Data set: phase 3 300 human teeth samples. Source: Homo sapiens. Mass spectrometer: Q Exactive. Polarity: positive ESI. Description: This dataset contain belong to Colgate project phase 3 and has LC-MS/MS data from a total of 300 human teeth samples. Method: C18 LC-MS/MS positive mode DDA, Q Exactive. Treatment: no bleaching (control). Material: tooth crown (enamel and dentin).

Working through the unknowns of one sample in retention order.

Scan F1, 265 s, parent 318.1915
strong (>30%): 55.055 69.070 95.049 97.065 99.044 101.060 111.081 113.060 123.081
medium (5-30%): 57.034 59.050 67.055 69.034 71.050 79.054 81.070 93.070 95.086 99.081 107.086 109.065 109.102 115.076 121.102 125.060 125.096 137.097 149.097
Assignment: Peaks explained: 113.060 C6H9O2+, 111.081 C7H11O+, 99.044 C5H7O2+, 97.065 C6H9O+. Ion C15H28NO6+, likely [M+NH4]+ of C15H24O6; structure open. Estimated probability 0.86.

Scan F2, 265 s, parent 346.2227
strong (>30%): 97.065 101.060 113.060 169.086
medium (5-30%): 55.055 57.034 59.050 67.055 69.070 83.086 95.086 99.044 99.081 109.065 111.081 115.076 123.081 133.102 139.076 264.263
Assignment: Fragments: 169.086 C9H13O3+, 113.060 C6H9O2+, 101.060 C5H9O2+, 97.065 C6H9O+. Ion C17H32NO6+, likely [M+NH4]+ of C17H28O6; structure open. Estimated probability 0.82.

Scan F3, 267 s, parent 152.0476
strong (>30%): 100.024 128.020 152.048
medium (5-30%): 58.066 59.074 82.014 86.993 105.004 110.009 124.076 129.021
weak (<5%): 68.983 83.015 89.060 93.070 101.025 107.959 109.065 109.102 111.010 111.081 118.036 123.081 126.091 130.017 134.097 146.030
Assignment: By mass alone: 58.066 C3H8N+. Formula: undetermined. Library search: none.

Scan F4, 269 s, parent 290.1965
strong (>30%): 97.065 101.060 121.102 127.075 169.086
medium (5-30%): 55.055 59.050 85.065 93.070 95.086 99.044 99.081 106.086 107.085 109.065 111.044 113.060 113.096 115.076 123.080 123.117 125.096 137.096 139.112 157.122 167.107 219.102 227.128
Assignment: Main product ions: 139.112 C9H15O+, 127.075 C7H11O2+, 121.102 C9H13+, 101.060 C5H9O2+, 97.065 C6H9O+, 95.086 C7H11+. Ion C14H28NO5+, likely [M+NH4]+ of C14H24O5; structure open. Estimated probability 0.89.

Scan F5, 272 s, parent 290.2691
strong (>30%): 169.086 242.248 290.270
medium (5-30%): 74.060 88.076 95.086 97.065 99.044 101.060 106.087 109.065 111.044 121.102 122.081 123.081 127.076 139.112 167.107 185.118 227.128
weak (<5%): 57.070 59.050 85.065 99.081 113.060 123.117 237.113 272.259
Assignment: Main product ions: 242.248 C15H32NO+, 127.076 C7H11O2+, 101.060 C5H9O2+, 97.065 C6H9O+. Ion C16H36NO3+, likely [M+H]+ of C16H35NO3; structure open. Estimated probability 0.84.
Candidates for C16H35NO3 [M+H]+, with the chance of each: N,N-bis(2-hydroxyethyl)dodecan-1-amine oxide, CCCCCCCCCCCC[N+]([O-])(CCO)CCO, p=21%; none of these, p=79%

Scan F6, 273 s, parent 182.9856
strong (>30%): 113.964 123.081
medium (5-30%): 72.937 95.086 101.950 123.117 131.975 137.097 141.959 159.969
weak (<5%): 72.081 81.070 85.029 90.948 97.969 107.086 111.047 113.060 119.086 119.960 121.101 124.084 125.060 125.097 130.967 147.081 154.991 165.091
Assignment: Likely inorganic or metal-containing ion. Estimated probability 0.80.

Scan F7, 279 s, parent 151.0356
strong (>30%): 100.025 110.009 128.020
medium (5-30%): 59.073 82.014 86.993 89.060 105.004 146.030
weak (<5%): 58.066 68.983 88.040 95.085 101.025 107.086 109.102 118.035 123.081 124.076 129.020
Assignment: Likely magnesium adduct ion: MgC5H7N2O2+. Estimated probability 0.79.

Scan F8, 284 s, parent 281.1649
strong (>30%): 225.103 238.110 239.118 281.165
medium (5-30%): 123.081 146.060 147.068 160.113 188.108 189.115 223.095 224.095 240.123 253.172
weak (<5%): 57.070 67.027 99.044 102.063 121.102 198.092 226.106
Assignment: Precursor loses C3H6 to 239.118, C4H8 to 225.103. Fragments: 239.118 C15H15N2O+, 225.103 C14H13N2O+, 188.108 C12H14NO+, 146.060 C9H8NO+. Best ion formula, uncertain: C18H21N2O+. Estimated probability 0.73.

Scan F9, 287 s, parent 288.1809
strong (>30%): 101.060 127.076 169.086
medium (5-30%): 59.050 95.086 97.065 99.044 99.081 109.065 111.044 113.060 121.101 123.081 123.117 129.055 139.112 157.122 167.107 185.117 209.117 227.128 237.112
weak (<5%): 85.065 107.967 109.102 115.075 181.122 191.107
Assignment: Assigned ions: 169.086 C9H13O3+, 167.107 C10H15O2+, 139.112 C9H15O+, 127.076 C7H11O2+, 101.060 C5H9O2+, 97.065 C6H9O+. Ion C14H26NO5+, likely [M+NH4]+ of C14H22O5; structure open. Estimated probability 0.77.

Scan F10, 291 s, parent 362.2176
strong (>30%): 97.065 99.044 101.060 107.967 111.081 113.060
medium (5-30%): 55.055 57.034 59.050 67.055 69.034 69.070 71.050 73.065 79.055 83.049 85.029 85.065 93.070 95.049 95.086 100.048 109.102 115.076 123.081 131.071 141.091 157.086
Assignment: Best ion formula, uncertain: C17H32NO7+. Estimated probability 0.67.

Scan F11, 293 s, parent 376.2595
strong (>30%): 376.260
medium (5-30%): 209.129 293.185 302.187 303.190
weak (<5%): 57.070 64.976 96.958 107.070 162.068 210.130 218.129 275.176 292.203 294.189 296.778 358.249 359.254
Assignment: Precursor loses H2O to 358.249. Fragments: 358.249 C21H32N3O2+, 302.187 C17H24N3O2+, 292.203 C16H26N3O2+, 275.176 C16H23N2O2+, 209.129 C11H17N2O2+, 57.070 C4H9+. Likely CC(C)(C)C(=O)Nc1cc(NC(=O)C(C)(C)C)cc(NC(=O)C(C)(C)C)c1 (C21H33N3O3, [M+H]+). Likely class: Benzene and substituted derivatives. Estimated probability 0.76.
Candidates for C21H33N3O3 [M+H]+, with the chance of each: CC(C)(C)C(=O)Nc1cc(NC(=O)C(C)(C)C)cc(NC(=O)C(C)(C)C)c1, p=76%; none of these, p=24%

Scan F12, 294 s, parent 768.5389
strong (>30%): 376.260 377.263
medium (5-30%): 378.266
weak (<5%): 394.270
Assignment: Likely CC(C)(C)C(=O)Nc1cc(NC(=O)C(C)(C)C)cc(NC(=O)C(C)(C)C)c1 (C21H33N3O3, [2M+NH4]+). Another ion of the same compound would help confirm this. Estimated probability 0.72.

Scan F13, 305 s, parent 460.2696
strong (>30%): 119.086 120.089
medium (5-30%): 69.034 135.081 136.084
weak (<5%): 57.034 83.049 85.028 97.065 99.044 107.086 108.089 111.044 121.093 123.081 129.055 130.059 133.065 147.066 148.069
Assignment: By mass alone: 135.081 C9H11O+, 119.086 C9H11+, 69.034 C4H5O+. Formula: undetermined. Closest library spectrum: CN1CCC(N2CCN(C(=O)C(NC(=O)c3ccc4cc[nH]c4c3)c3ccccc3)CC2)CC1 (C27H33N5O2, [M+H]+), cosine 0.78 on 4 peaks; too weak to name it.

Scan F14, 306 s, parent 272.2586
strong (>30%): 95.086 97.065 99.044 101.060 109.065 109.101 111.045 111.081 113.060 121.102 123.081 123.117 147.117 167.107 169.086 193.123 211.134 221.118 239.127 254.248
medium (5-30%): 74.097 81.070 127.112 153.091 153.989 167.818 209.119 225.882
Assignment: Precursor loses H2O to 254.248. Ion C16H34NO2+, likely [M+H]+ of C16H33NO2; structure open. This scan alone may not settle the call. Estimated probability 0.79.
Candidates for C16H33NO2 [M+H]+, with the chance of each: 2-(Dodecyldimethylammonio)acetate, CCCCCCCCCCCC[N+](C)(C)CC(=O)[O-], p=14%; dodecyl 3-aminobutanoate, CCCCCCCCCCCCOC(=O)CC(C)N, p=4%; none of these, p=82%

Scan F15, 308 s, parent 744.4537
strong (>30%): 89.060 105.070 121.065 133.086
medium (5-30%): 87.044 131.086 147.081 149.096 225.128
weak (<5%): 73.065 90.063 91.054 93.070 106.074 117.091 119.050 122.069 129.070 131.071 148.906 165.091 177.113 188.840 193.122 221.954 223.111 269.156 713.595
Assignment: Peaks explained: 133.086 C6H13O3+, 121.065 C8H9O+, 105.070 C8H9+, 89.060 C4H9O2+. Ion C38H66NO13+, likely [M+NH4]+ of C38H62O13; structure open. Estimated probability 0.88.

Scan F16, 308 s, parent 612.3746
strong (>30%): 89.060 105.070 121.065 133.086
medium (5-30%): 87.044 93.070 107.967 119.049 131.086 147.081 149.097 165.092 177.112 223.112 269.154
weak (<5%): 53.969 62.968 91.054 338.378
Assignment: Fragment formulas: 121.065 C8H9O+, 105.070 C8H9+, 89.060 C4H9O2+. Ion C32H54NO10+, likely [M+NH4]+ of C32H50O10; structure open. Estimated probability 0.89.
Candidates for C32H50O10 [M+NH4]+, with the chance of each: CC(c1ccccc1)c1ccc(OCCOCCOCCOCCOCCOCCOCCOCCOCCO)cc1 (in silico), p=9%; OCCOCCOCCOCCOCCOCCOCCOCCOCCOc1ccccc1CCc1ccccc1 (in silico), p=3%; none of these, p=88%

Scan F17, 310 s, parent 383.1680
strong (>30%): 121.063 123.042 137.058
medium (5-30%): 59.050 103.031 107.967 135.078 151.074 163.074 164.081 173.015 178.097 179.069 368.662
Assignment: Ion C17H28NaO8+, likely [M+Na]+ of C17H28O8; structure open. This scan alone may not settle the call. Estimated probability 0.81.

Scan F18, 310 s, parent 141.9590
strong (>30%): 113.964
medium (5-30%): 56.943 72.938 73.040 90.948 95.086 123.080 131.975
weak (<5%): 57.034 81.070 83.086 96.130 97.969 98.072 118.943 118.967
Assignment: Likely iron adduct ion: FeC3H4NO2+. Estimated probability 0.97.

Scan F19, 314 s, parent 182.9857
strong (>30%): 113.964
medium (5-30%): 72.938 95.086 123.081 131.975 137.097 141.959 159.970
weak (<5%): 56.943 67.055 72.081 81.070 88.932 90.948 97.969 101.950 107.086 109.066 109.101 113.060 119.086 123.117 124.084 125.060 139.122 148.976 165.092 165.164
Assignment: Likely iron adduct ion: FeC5H7N2O2+. Estimated probability 0.75.
